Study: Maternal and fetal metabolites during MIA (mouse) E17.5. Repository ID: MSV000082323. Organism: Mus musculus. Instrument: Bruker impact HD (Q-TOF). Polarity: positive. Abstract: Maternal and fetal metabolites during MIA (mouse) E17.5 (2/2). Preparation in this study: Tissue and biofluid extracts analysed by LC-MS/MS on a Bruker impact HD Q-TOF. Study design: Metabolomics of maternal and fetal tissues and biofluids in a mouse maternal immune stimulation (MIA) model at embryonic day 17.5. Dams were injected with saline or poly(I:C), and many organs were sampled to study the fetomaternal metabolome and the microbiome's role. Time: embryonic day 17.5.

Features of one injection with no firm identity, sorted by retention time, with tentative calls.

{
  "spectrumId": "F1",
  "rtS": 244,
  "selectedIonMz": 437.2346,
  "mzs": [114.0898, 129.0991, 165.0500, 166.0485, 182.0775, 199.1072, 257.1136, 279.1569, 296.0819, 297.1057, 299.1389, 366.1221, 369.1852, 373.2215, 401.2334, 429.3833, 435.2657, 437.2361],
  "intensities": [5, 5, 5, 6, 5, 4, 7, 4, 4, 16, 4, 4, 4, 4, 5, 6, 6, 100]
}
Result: Unknown.

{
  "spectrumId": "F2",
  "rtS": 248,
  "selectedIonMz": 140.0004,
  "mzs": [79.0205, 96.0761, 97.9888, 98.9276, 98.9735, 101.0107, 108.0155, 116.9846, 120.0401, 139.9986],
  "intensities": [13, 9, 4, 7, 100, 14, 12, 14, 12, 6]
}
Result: Tentative composition C2H6NO4S+. This spectrum alone may not be enough to confirm it.
Peaks: 139.9986: precursor | 98.9735: H3O4S+

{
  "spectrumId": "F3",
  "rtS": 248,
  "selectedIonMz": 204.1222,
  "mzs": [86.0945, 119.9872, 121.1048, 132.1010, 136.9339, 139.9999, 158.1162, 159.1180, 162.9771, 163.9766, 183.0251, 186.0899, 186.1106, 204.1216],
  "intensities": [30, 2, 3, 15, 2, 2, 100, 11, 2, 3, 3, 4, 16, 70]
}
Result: Tentative composition C9H18NO4+. Class: Carboxylic acids and derivatives. This scan alone may not settle the call.
Peaks: 204.1216: precursor | 186.1106: C9H16NO3+ | 158.1162: C8H16NO2+ | 132.1010: C6H14NO2+

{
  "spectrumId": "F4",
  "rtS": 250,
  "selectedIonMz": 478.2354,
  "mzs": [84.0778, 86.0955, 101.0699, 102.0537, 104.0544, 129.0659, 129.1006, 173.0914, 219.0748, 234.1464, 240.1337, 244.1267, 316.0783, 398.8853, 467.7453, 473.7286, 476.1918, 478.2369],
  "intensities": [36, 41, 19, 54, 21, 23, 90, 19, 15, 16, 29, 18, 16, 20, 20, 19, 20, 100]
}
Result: Fragments with one fitting formula: 102.0537 C4H8NO2+, 101.0699 C4H9N2O+, 86.0955 C5H12N+. Possible markers: 86.0955 (leucine or isoleucine immonium).

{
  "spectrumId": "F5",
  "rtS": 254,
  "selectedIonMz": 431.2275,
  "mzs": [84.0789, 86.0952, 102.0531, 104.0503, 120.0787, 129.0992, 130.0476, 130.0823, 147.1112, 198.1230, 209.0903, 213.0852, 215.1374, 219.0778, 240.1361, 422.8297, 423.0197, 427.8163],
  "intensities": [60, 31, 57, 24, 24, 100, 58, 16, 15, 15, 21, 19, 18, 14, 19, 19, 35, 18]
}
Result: Fragments with one fitting formula: 147.1112 C6H15N2O2+, 102.0531 C4H8NO2+, 86.0952 C5H12N+, 84.0789 C5H10N+. Possible markers: 86.0952 (leucine or isoleucine immonium), 84.0789 (lysine or pipecolate immonium).

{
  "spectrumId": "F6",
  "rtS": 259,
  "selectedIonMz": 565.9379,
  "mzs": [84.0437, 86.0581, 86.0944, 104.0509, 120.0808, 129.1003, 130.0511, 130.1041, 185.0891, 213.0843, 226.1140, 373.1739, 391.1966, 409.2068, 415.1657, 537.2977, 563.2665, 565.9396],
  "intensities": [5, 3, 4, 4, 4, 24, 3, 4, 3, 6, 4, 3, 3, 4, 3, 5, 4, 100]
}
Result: Fragments with one fitting formula: 120.0808 C8H10N+, 86.0581 C4H8NO+, 84.0437 C4H6NO+. Possible markers: 120.0808 (phenylalanine immonium), 84.0437 (glutamate or glutamine fragment).

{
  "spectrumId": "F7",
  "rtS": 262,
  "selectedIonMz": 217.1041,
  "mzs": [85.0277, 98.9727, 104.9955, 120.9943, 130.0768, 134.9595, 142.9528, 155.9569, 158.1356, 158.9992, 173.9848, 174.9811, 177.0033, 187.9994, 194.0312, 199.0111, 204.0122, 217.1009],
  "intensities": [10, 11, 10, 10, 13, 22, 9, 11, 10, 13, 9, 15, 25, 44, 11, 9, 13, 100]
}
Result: No annotation.

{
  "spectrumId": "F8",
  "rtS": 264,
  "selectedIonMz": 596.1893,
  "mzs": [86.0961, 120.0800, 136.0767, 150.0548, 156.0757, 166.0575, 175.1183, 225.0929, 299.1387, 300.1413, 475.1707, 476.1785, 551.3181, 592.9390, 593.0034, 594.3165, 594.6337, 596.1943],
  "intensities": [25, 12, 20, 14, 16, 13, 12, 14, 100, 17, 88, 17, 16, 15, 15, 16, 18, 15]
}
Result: Fragments with one fitting formula: 120.0800 C8H10N+, 86.0961 C5H12N+. Possible markers: 86.0961 (leucine or isoleucine immonium).
